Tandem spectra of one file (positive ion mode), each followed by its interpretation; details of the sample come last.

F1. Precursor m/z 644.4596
87.045 100 C4H7O2+
88.048 5
95.086 3
109.101 3
115.076 5 C6H11O2+
117.091 33 C6H13O2+
125.096 5
149.060 11 C9H9O2+
175.133 13 C9H19O3+
203.127 4 C10H19O4+
227.127 8 C12H19O4+
233.174 4 C12H25O4+
Interpretation: Tentative composition C31H66NO12+. This spectrum alone may not be enough to confirm it. (p = 0.60). Retention 303 s.

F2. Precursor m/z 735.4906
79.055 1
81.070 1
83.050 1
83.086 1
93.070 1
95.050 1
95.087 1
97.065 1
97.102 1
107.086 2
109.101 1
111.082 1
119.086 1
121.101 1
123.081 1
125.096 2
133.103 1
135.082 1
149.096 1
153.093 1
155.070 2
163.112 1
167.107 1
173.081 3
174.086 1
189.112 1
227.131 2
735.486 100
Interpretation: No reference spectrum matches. Formula: undetermined. By mass alone: 163.112 C11H15O+, 149.096 C10H13O+, 121.101 C9H13+, 119.086 C9H11+, 109.101 C8H13+, 107.086 C8H11+, 97.102 C7H13+, 97.065 C6H9O+, 95.050 C6H7O+, 93.070 C7H9+, 83.086 C6H11+, 81.070 C6H9+, 79.055 C6H7+. Retention 305 s.

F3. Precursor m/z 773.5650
81.070 4
87.045 5 C4H7O2+
97.065 5 C6H9O+
97.102 4
99.081 7 C6H11O+
101.096 5 C6H13O+
107.086 3
115.076 19 C6H11O2+
117.091 100 C6H13O2+
118.094 8
125.096 6
175.133 31 C9H19O3+
176.136 3
189.112 5 C9H17O4+
227.127 8 C12H19O4+
233.174 9 C12H25O4+
447.346 7
Interpretation: [M+H]+ of C39H80O14; best candidate, uncertain: CC(O)COC(C)COC(C)COC(C)COC(C)COC(C)COC(C)COC(C)COC(C)COC(C)COC(C)COC(C)COC(C)CO. Likely class: Organooxygen compounds. (p = 0.62). Retention 307 s.
Ranked candidates for C39H80O14 [M+H]+: CC(O)COC(C)COC(C)COC(C)COC(C)COC(C)COC(C)COC(C)COC(C)COC(C)COC(C)COC(C)COC(C)CO (62%); not listed (38%)

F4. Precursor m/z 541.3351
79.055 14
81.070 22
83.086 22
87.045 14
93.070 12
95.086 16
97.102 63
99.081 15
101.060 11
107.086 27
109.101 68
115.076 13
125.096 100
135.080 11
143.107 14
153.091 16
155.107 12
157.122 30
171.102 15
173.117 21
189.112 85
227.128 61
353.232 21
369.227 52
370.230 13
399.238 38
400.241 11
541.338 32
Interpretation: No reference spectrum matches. Ranked ion formulas (unconfirmed): C29H49O9+ (100% of fragment height). By mass alone: 173.117 C9H17O3+, 171.102 C9H15O3+, 157.122 C9H17O2+, 155.107 C9H15O2+, 143.107 C8H15O2+, 115.076 C6H11O2+, 109.101 C8H13+, 107.086 C8H11+, 101.060 C5H9O2+, 99.081 C6H11O+, 97.102 C7H13+, 95.086 C7H11+, 93.070 C7H9+, 87.045 C4H7O2+, 83.086 C6H11+, 81.070 C6H9+, 79.055 C6H7+. Retention 303 s.

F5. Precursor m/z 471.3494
81.070 59 C6H9+
83.086 28 C6H11+
89.061 39
93.071 54
95.086 79 C7H11+
97.065 29 C6H9O+
97.102 27 C7H13+
105.070 27 C8H9+
107.086 75 C8H11+
109.065 24 C7H9O+
109.101 68 C8H13+
115.076 29 C6H11O2+
117.091 29 C6H13O2+
119.086 29 C9H11+
121.101 48 C9H13+
125.096 36
127.112 25 C8H15O+
133.086 36
133.103 30
135.117 23 C10H15+
137.132 66 C10H17+
145.103 24
147.117 31 C11H15+
155.143 52 C10H19O+
173.099 24
453.337 100 C30H45O3+ (H2O lost)
454.339 42
471.349 72 C30H47O4+ (precursor)
Interpretation: Ion C30H47O4+, likely [M+H]+ of C30H46O4; structure open. (p = 0.89). Retention 305 s.

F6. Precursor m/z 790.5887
87.045 4
99.081 6 C6H11O+
101.096 4 C6H13O+
115.076 14 C6H11O2+
117.091 100 C6H13O2+
118.094 6
175.133 40 C9H19O3+
176.136 4
233.174 14 C12H25O4+
291.216 3
447.347 4
Interpretation: [M+NH4]+ of C39H80O14, probably CC(O)COC(C)COC(C)COC(C)COC(C)COC(C)COC(C)COC(C)COC(C)COC(C)COC(C)COC(C)COC(C)CO. Likely class: Organooxygen compounds. (p = 0.76). Retention 307 s.
Ranked candidates for C39H80O14 [M+NH4]+: CC(O)COC(C)COC(C)COC(C)COC(C)COC(C)COC(C)COC(C)COC(C)COC(C)COC(C)COC(C)COC(C)CO (76%); not listed (24%)

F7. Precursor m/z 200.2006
81.070 2 C6H9+
83.050 1
83.086 4 C6H11+
88.076 14 C4H10NO+
93.071 1
95.086 3 C7H11+
97.066 1
97.103 4
100.077 2
102.092 8 C5H12NO+ (C7H14 lost)
105.071 1
107.087 2
108.090 1
109.102 3 C8H13+ (C4H13NO lost)
111.082 1
111.118 1
116.107 3 C6H14NO+ (C6H12 lost)
121.102 1
123.082 1
125.097 1
127.113 2
130.124 1
145.103 2
145.124 1
159.119 1
163.149 1
183.119 1
200.201 100 C12H26NO+ (precursor)
Interpretation: Ion formula C12H26NO+; adduct and structure open. A better scan would help confirm this. (p = 0.96). Retention 309 s.
Ranked candidates for C12H25NO [M+H]+: Dodecanamide, CCCCCCCCCCCC(N)=O (30%); not listed (70%)

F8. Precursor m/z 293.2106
81.070 15 C6H9+
83.086 6 C6H11+
89.061 5
93.070 11 C7H9+
95.050 11 C6H7O+
95.086 13 C7H11+
99.045 5 C5H7O2+
99.081 9 C6H11O+
105.070 6 C8H9+
107.086 10 C8H11+
109.065 10 C7H9O+
109.101 10 C8H13+
119.086 7 C9H11+
121.101 7 C9H13+
123.081 7
125.096 8
133.101 7 C10H13+
135.117 6 C10H15+
137.060 8 C8H9O2+
149.098 6
151.114 16
167.143 6 C11H19O+
179.107 5 C11H15O2+
195.138 6 C12H19O2+ (C6H10O lost)
275.205 9
277.185 7
277.221 20
293.211 100 C18H29O3+ (precursor)
Interpretation: Ion formula C18H29O3+; adduct and structure open. Likely class: Fatty Acyls. (p = 1.00). Retention 304 s.

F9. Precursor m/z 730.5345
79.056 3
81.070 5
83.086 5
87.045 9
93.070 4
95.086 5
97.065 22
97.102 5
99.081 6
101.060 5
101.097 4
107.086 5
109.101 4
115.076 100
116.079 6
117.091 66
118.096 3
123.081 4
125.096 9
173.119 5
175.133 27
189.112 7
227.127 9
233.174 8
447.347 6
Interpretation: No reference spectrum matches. Ranked ion formulas (unconfirmed): C40H77NO8P+ (96% of fragment height). By mass alone: 117.091 C6H13O2+, 115.076 C6H11O2+, 107.086 C8H11+, 99.081 C6H11O+, 97.102 C7H13+, 97.065 C6H9O+, 95.086 C7H11+, 87.045 C4H7O2+. Retention 306 s.

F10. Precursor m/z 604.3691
81.070 6 C6H9+
83.086 10 C6H11+
93.070 6 C7H9+
95.086 6 C7H11+
97.102 33 C7H13+
107.086 13 C8H11+
109.101 26 C8H13+
125.096 55
135.080 6
153.091 10 C9H13O2+
171.101 15 C9H15O3+
173.117 9 C9H17O3+
189.112 56 C9H17O4+
190.115 6
227.127 100 C12H19O4+
228.131 15
245.138 8 C12H21O5+
381.227 12 C21H33O6+
397.221 27 C21H33O7+
398.225 8
399.237 51 C21H35O7+
400.241 14
415.232 23 C21H35O8+
416.236 8
551.320 10 C30H47O9+ (2 H2O + NH3 lost)
569.331 24 C30H49O10+ (H2O + NH3 lost)
570.335 9
604.376 17 C30H54NO11+ (precursor)
Interpretation: Tentative composition C30H54NO11+. Retention 306 s.

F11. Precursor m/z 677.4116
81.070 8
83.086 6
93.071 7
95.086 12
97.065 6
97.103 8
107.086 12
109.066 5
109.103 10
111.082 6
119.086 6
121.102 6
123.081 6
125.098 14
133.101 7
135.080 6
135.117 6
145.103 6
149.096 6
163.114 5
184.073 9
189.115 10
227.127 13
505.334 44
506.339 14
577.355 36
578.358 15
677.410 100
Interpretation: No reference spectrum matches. Formula: undetermined. By mass alone: 149.096 C10H13O+, 135.117 C10H15+, 133.101 C10H13+, 121.102 C9H13+, 119.086 C9H11+, 107.086 C8H11+, 97.065 C6H9O+, 95.086 C7H11+, 83.086 C6H11+, 81.070 C6H9+. Retention 305 s.

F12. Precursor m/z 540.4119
79.056 5
81.070 18 C6H9+
83.087 5
87.045 12 C4H7O2+
93.070 7 C7H9+
95.086 8 C7H11+
97.065 9 C6H9O+
97.103 12
99.081 38 C6H11O+
101.061 9
101.096 12 C6H13O+
107.086 9 C8H11+
109.101 16 C8H13+
115.076 34 C6H11O2+
117.091 22 C6H13O2+
119.086 5 C9H11+
125.096 21
143.107 6 C8H15O2+
157.122 100 C9H17O2+
158.126 11
175.135 9
189.112 14 C9H17O4+
199.172 9
215.167 9
227.127 12 C12H19O4+
369.226 8
399.237 6
447.346 6
Interpretation: Ion C27H58NO9+, likely [M+NH4]+ of C27H54O9; structure open. Likely class: Organooxygen compounds. (p = 0.89). Retention 306 s.
Ranked candidates for C27H54O9 [M+NH4]+: C=CCOCC(C)OCC(C)OCC(C)OCC(C)OCC(C)OCC(C)OCC(C)OCC(C)O (in silico) (20%); not listed (80%)

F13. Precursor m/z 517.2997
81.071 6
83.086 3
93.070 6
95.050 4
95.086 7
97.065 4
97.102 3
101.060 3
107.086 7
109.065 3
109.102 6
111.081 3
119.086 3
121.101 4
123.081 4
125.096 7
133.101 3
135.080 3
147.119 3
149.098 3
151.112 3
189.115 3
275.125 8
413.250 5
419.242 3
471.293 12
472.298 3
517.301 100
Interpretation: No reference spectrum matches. Formula: undetermined. Losses from the precursor: CH2O2 to 471.293. By mass alone: 151.112 C10H15O+, 133.101 C10H13+, 121.101 C9H13+, 119.086 C9H11+, 111.081 C7H11O+, 109.102 C8H13+, 109.065 C7H9O+, 107.086 C8H11+, 101.060 C5H9O2+, 97.102 C7H13+, 97.065 C6H9O+, 95.086 C7H11+, 95.050 C6H7O+, 93.070 C7H9+, 83.086 C6H11+, 81.071 C6H9+. Retention 304 s.

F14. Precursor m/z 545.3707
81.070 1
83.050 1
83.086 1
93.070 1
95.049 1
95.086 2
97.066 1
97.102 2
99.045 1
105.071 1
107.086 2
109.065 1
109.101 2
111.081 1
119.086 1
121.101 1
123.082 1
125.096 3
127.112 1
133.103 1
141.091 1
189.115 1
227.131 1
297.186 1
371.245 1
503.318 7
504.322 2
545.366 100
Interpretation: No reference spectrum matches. Formula: undetermined. By mass alone: 141.091 C8H13O2+, 127.112 C8H15O+, 121.101 C9H13+, 119.086 C9H11+, 111.081 C7H11O+, 109.101 C8H13+, 109.065 C7H9O+, 107.086 C8H11+, 99.045 C5H7O2+, 97.102 C7H13+, 95.086 C7H11+, 95.049 C6H7O+, 93.070 C7H9+, 83.086 C6H11+, 83.050 C5H7O+, 81.070 C6H9+. Retention 304 s.

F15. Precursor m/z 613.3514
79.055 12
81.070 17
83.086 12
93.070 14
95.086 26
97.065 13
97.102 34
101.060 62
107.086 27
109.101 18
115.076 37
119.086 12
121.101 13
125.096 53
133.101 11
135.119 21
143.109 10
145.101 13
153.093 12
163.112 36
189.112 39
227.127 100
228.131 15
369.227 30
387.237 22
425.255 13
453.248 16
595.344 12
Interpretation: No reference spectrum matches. Formula: undetermined. By mass alone: 163.112 C11H15O+, 145.101 C11H13+, 133.101 C10H13+, 121.101 C9H13+, 119.086 C9H11+, 115.076 C6H11O2+, 109.101 C8H13+, 107.086 C8H11+, 101.060 C5H9O2+, 97.102 C7H13+, 97.065 C6H9O+, 95.086 C7H11+, 93.070 C7H9+, 83.086 C6H11+, 81.070 C6H9+, 79.055 C6H7+. Retention 303 s.

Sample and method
Listed for the study as a whole: Homo sapiens, environmental samples
Acquired on: Orbitrap (Q-Exactive)
Preparation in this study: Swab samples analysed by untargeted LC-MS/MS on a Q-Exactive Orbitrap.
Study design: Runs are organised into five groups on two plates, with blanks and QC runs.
Material: swab
